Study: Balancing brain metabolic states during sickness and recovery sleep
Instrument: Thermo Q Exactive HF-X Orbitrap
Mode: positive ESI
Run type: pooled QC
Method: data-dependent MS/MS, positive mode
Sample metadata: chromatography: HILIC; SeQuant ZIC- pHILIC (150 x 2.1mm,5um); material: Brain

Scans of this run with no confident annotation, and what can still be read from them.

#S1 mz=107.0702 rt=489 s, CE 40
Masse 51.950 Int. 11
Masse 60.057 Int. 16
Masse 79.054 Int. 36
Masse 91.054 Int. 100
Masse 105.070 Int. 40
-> The ion is C4H11O3+. This scan alone may not settle the call. Some main peaks are unassigned, so the spectrum may be mixed.

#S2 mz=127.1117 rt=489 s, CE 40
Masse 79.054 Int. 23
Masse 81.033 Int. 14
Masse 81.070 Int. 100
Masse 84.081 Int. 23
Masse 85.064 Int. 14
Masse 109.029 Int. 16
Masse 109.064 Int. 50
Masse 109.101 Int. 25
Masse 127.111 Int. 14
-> Neutral losses: H2O to 109.101, C3H6 to 85.064, C2H6O to 81.070. By mass alone: 109.101 C8H13+, 84.081 C5H10N+, 81.070 C6H9+. Possible markers: 84.081 (lysine or pipecolate immonium).

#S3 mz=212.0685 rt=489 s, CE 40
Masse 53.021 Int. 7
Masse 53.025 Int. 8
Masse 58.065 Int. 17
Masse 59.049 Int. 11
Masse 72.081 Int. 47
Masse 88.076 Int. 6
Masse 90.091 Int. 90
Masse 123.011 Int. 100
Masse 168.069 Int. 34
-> By mass alone: 90.091 C4H12NO+, 88.076 C4H10NO+, 72.081 C4H10N+, 59.049 C3H7O+, 58.065 C3H8N+. The spectrum may be mixed.

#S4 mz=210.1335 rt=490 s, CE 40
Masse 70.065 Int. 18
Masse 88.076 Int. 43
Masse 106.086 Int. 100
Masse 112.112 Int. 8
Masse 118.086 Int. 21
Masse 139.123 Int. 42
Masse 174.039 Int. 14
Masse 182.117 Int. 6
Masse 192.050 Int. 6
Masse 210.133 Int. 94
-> Likely bis-tris, OCCN(CCO)C(CO)(CO)CO or a close isomer (C8H19NO5, [M+H]+). (p = 0.78) The spectrum may be mixed.
Possible structures for C8H19NO5 [M+H]+ (probability): bis-tris, OCCN(CCO)C(CO)(CO)CO 0.42; not listed 0.58
Peaks: 210.133: C8H20NO5+ (precursor); 118.086: C5H12NO2+ (loss of C3H8O3); 112.112: C7H14N+ (loss of CH6O5); 106.086: C4H12NO2+; 88.076: C4H10NO+; 70.065: C4H8N+

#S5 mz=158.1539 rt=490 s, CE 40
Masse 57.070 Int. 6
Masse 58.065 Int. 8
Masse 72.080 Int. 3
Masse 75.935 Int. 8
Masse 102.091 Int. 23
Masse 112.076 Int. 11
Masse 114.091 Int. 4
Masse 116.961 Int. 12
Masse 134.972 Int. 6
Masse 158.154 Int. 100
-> Tentative composition C9H20NO+. (p = 0.59).
Peaks: 158.154: C9H20NO+ (precursor); 114.091: C6H12NO+ (loss of C3H8); 102.091: C5H12NO+ (loss of C4H8); 72.080: C4H10N+ (loss of C5H10O); 58.065: C3H8N+; 57.070: C4H9+

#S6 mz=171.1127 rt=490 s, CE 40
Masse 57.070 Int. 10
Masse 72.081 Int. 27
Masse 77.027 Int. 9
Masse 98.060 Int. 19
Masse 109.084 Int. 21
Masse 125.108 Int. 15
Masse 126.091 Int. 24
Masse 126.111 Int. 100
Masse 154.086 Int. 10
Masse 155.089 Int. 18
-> Likely formula C8H14N2O2 ([M+H]+, ion C8H15N2O2+). Some main peaks are unassigned, so the spectrum may be mixed.

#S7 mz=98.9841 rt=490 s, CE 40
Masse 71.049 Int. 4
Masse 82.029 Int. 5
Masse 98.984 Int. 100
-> Tentative composition H4O4P+. Possibly formed in the source.

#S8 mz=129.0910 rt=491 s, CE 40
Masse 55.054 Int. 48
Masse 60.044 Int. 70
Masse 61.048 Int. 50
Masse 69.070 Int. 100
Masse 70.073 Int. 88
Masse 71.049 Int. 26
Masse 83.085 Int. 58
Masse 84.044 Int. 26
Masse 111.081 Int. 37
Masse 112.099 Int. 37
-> Likely formula C7H12O2 ([M+H]+, ion C7H13O2+). The spectrum may be mixed.

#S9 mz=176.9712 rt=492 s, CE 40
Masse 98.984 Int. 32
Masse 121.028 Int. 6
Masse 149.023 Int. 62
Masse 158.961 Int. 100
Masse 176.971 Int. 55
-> [M+H]+ of CH6O6P2; a weak lead is Medronic acid, O=P(O)(O)CP(=O)(O)O or something close to it. (p = 0.52).
Possible structures for CH6O6P2 [M+H]+ (probability): Medronic acid, O=P(O)(O)CP(=O)(O)O 0.48; not listed 0.52
Peaks: 176.971: CH7O6P2+ (precursor); 158.961: CH5O5P2+ (loss of H2O)

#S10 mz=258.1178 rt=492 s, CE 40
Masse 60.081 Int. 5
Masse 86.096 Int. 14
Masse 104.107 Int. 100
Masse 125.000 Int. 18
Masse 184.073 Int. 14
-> Formula candidates: C8H20NO8+, score 0.44. The spectrum may be mixed.

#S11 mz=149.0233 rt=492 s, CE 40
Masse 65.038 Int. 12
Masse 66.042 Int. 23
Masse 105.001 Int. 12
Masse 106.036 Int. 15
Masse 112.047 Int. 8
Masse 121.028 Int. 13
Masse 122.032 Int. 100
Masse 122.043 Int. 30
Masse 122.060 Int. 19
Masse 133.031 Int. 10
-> Tentative composition C8H5O3+. Some main peaks are unassigned, so the spectrum may be mixed.

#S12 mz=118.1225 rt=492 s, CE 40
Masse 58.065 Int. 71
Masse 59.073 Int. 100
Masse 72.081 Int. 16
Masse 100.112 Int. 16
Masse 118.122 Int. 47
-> Likely N,N-Diethylethanolamine, CCN(CC)CCO (C6H15NO, [M+H]+). (p = 0.85) The spectrum may be mixed.
Possible structures for C6H15NO [M+H]+ (probability): N,N-Diethylethanolamine, CCN(CC)CCO 0.85; not listed 0.15
Peaks: 118.122: C6H16NO+ (precursor); 100.112: C6H14N+ (loss of H2O); 72.081: C4H10N+ (loss of C2H6O); 58.065: C3H8N+ (loss of C3H8O)

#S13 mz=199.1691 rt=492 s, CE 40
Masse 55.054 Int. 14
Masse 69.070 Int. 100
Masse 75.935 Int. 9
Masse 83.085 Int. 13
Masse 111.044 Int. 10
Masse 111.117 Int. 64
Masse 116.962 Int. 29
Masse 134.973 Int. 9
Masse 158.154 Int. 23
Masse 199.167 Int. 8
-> Tentative composition C12H23O2+. The call may need more than this one scan. (p = 0.84) The spectrum may be mixed.
Possible structures for C12H24O3 [M+H-H2O]+ (probability): CC(C)C(=O)OCC(C)(C)C(O)C(C)C 0.12; not listed 0.88
Peaks: 199.167: C12H23O2+ (precursor); 111.117: C8H15+ (loss of C4H8O2); 83.085: C6H11+; 69.070: C5H9+; 55.054: C4H7+

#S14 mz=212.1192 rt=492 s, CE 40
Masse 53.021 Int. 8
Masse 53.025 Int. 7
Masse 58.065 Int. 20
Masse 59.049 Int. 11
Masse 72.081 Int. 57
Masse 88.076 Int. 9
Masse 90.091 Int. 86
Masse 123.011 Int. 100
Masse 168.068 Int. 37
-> By mass alone: 72.081 C4H10N+, 58.065 C3H8N+. The spectrum may be mixed.

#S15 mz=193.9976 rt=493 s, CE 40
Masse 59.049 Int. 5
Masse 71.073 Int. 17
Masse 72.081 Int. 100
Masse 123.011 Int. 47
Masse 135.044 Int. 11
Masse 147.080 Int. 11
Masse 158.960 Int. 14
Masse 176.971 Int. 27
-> Likely formula CH6O6P2 ([M+NH4]+, ion CH10NO6P2+). The spectrum may be mixed.

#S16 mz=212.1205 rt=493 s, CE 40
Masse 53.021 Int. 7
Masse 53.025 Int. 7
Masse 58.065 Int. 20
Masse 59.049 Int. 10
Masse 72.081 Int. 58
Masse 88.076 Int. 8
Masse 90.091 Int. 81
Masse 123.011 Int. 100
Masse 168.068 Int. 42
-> By mass alone: 72.081 C4H10N+, 58.065 C3H8N+. The spectrum may be mixed.

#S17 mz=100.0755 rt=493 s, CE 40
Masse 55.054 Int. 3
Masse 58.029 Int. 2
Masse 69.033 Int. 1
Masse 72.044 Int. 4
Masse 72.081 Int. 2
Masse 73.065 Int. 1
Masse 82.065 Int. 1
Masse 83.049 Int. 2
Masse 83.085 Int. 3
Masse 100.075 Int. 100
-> Likely formula C5H9NO ([M+H]+, ion C5H10NO+). (p = 0.85).
Possible structures for C5H9NO [M+H]+ (probability): Butyl isocyanate, CCCCN=C=O 0.08; 4-ethylazetidin-2-one, CCC1CC(=O)N1 0.07; not listed 0.85
Peaks: 100.075: C5H10NO+ (precursor); 83.049: C5H7O+ (loss of NH3); 82.065: C5H8N+ (loss of H2O); 73.065: C4H9O+ (loss of HCN); 72.081: C4H10N+ (loss of CO); 72.044: C3H6NO+ (loss of C2H4); 69.033: C4H5O+ (loss of CH5N); 58.029: C2H4NO+ (loss of C3H6); 55.054: C4H7+ (loss of CH3NO)

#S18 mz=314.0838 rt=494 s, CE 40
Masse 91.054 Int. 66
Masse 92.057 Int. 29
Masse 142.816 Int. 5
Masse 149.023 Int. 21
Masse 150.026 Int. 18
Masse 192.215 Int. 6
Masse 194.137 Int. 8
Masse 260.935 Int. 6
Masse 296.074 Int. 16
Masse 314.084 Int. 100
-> Neutral losses: H2O to 296.074. By mass alone: 91.054 C7H7+. Possible markers: 91.054 (benzyl or tropylium).

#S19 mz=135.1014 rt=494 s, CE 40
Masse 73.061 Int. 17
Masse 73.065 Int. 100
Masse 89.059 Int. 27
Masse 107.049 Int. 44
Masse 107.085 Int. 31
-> Likely formula C6H14O3 ([M+H]+, ion C6H15O3+). Class: Organooxygen compounds. (p = 0.78).
Possible structures for C6H14O3 [M+H]+ (probability): 2-(2-Ethoxyethoxy)ethanol, CCOCCOCCO 0.41; 1-(2-ethoxyethoxy)ethanol, CCOCCOC(C)O 0.05; 1-ethoxy-1-methylperoxypropane, CCOC(CC)OOC 0.03; not listed 0.51
Peaks: 89.059: C4H9O2+ (loss of C2H6O); 73.065: C4H9O+ (loss of C2H6O2)

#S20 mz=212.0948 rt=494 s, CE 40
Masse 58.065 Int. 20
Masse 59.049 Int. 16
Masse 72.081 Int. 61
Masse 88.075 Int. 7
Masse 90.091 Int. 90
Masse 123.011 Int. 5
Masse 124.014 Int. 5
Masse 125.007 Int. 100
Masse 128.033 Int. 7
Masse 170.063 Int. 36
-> Likely formula C7H17NO4S ([M+H]+, ion C7H18NO4S+). Class: Organic sulfonic acids and derivatives. (p = 0.74).
Possible structures for C7H17NO4S [M+H]+ (probability): C[N+](C)(CCO)CCCS(=O)(=O)[O-] 0.34; CCN(CCO)CCCS(=O)(=O)O (in silico) 0.04; not listed 0.62
Peaks: 123.011: C3H7O3S+ (loss of C4H11NO); 90.091: C4H12NO+; 88.075: C4H10NO+; 72.081: C4H10N+; 59.049: C3H7O+; 58.065: C3H8N+

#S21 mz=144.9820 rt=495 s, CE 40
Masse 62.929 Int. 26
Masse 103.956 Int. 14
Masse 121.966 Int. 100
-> Likely inorganic or metal-containing ion. (p = 0.80)

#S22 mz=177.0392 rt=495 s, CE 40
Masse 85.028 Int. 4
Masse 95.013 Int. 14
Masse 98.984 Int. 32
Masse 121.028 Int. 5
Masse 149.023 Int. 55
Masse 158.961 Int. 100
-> The ion is C6H9O6+. Some main peaks are unassigned, so the spectrum may be mixed. The spectrum may be mixed.

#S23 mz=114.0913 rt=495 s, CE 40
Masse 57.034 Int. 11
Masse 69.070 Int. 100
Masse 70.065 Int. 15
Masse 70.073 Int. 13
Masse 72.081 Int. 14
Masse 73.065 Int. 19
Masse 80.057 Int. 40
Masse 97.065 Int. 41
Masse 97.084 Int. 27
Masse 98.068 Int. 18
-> Likely formula C6H11NO ([M+H]+, ion C6H12NO+). (p = 0.86).
Peaks: 97.065: C6H9O+ (loss of NH3); 73.065: C4H9O+ (loss of C2H3N); 72.081: C4H10N+ (loss of C2H2O); 70.065: C4H8N+ (loss of C2H4O); 69.070: C5H9+ (loss of CH3NO); 57.034: C3H5O+ (loss of C3H7N)

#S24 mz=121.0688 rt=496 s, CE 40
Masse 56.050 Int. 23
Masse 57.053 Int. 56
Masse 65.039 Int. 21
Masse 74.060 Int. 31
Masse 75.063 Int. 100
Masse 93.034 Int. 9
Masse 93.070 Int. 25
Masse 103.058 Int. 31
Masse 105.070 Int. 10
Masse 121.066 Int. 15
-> The ion is C4H10NO3+. What was isolated is the M+1 isotope of that ion.

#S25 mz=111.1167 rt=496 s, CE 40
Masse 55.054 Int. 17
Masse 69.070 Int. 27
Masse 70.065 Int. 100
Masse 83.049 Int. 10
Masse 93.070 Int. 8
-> By mass alone: 69.070 C5H9+, 55.054 C4H7+. The spectrum may be mixed.

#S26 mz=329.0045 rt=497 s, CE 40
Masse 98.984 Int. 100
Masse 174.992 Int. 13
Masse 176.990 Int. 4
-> Formula candidates: C6H11N4O8P2+, score 0.14.

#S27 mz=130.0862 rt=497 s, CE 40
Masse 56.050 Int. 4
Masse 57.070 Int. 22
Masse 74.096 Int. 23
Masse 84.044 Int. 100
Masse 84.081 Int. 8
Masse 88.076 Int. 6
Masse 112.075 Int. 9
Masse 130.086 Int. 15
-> Likely formula C6H11NO2 ([M+H]+, ion C6H12NO2+). (p = 0.87) The spectrum may be mixed.
Possible structures for C6H11NO2 [M+H]+ (probability): Pipecolic acid, O=C(O)C1CCCCN1 0.31; not listed 0.69
Peaks: 130.086: C6H12NO2+ (precursor); 112.075: C6H10NO+ (loss of H2O); 88.076: C4H10NO+ (loss of C2H2O); 84.081: C5H10N+ (loss of CH2O2); 84.044: C4H6NO+ (loss of C2H6O); 74.096: C4H12N+ (loss of C2O2); 57.070: C4H9+ (loss of C2H3NO2); 56.050: C3H6N+ (loss of C3H6O2)

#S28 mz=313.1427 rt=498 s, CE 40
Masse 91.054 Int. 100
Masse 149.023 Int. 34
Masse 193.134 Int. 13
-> Likely Benzyl butyl phthalate, CCCCOC(=O)c1ccccc1C(=O)OCc1ccccc1 or a close isomer (C19H20O4, [M+H]+). (p = 0.85).
Possible structures for C19H20O4 [M+H]+ (probability): Benzyl butyl phthalate, CCCCOC(=O)c1ccccc1C(=O)OCc1ccccc1 0.85; not listed 0.15
Peaks: 149.023: C8H5O3+; 91.054: C7H7+

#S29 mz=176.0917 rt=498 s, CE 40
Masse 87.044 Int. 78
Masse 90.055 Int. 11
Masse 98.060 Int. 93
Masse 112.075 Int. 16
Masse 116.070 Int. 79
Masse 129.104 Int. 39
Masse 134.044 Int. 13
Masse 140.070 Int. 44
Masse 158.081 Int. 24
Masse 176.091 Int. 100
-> [M+H]+ of C7H13NO4; best candidate, uncertain: Spermidic acid, O=C(O)CCCNCCC(=O)O. (p = 0.70).
Possible structures for C7H13NO4 [M+H]+ (probability): Spermidic acid, O=C(O)CCCNCCC(=O)O 0.70; not listed 0.30
Peaks: 176.091: C7H14NO4+ (precursor); 158.081: C7H12NO3+ (loss of H2O); 140.070: C7H10NO2+ (loss of 2 H2O); 134.044: C4H8NO4+ (loss of C3H6); 116.070: C5H10NO2+ (loss of C2H4O2); 112.075: C6H10NO+ (loss of CH2O2 + H2O); 98.060: C5H8NO+ (loss of C2H6O3); 90.055: C3H8NO2+ (loss of C4H6O2); 87.044: C4H7O2+ (loss of C3H7NO2)

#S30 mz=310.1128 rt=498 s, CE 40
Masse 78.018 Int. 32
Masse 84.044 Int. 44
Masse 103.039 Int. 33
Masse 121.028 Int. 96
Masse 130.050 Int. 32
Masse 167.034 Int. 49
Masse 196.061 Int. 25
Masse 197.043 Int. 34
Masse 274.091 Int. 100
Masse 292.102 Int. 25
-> Likely N-acetylneuraminate, CC(=O)NC1C(O)CC(O)(C(=O)O)OC1C(O)C(O)CO (C11H19NO9, [M+H]+). (p = 0.80).
Possible structures for C11H19NO9 [M+H]+ (probability): N-acetylneuraminate, CC(=O)NC1C(O)CC(O)(C(=O)O)OC1C(O)C(O)CO 0.80; Aceneuramic acid, CC(=O)NC(C(O)CC(=O)C(=O)O)C(O)C(O)C(O)CO 0.07; not listed 0.13
Peaks: 292.102: C11H18NO8+ (loss of H2O); 274.091: C11H16NO7+ (loss of 2 H2O); 196.061: C9H10NO4+; 167.034: C8H7O4+; 130.050: C5H8NO3+; 121.028: C7H5O2+; 103.039: C4H7O3+; 84.044: C4H6NO+; 78.018: CH4NO3+

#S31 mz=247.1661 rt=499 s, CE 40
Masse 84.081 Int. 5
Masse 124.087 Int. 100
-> Tentative composition C12H19N6+. (p = 0.74).
Peaks: 124.087: C6H10N3+; 84.081: C5H10N+

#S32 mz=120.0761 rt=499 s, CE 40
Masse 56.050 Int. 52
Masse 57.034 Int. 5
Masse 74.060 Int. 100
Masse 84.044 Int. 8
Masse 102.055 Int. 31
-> By mass alone: 74.060 C3H8NO+. The spectrum may be mixed.

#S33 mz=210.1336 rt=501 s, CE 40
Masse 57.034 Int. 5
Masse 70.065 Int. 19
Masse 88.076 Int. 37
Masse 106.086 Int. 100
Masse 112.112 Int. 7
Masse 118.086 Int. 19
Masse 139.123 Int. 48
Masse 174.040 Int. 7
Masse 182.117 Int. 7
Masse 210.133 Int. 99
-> Likely bis-tris, OCCN(CCO)C(CO)(CO)CO or a close isomer (C8H19NO5, [M+H]+). Class: Organonitrogen compounds. (p = 0.79) The spectrum may be mixed.
Possible structures for C8H19NO5 [M+H]+ (probability): bis-tris, OCCN(CCO)C(CO)(CO)CO 0.42; not listed 0.58
Peaks: 210.133: C8H20NO5+ (precursor); 118.086: C5H12NO2+ (loss of C3H8O3); 112.112: C7H14N+ (loss of CH6O5); 106.086: C4H12NO2+; 88.076: C4H10NO+; 70.065: C4H8N+; 57.034: C3H5O+

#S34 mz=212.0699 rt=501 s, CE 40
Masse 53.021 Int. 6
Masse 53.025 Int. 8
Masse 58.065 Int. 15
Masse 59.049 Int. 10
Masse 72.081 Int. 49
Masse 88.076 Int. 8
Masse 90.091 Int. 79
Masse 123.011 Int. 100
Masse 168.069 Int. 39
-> By mass alone: 90.091 C4H12NO+, 88.076 C4H10NO+, 72.081 C4H10N+, 59.049 C3H7O+, 58.065 C3H8N+. The spectrum may be mixed.
